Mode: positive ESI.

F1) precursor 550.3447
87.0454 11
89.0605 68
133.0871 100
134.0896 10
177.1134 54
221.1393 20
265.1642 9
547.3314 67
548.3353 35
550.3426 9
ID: The ion is C23H52NO13+. Eluted at 171 s.

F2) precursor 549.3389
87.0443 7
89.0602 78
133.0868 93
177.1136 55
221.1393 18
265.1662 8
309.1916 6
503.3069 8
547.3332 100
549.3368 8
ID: By mass alone: 89.0602 C4H9O2+, 87.0443 C4H7O2+. No formula scored well. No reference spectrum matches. Eluted at 172 s.

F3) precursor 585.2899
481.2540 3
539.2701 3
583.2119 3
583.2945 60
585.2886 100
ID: Tentative composition C24H50KO13+. A better scan would help confirm this. Eluted at 172 s.

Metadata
Species: Homo sapiens
Mass spectrometer: maXis
Study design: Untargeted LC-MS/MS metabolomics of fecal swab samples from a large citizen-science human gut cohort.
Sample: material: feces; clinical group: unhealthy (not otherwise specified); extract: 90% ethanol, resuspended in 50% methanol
Project: AmericanGut3K dataset
Repository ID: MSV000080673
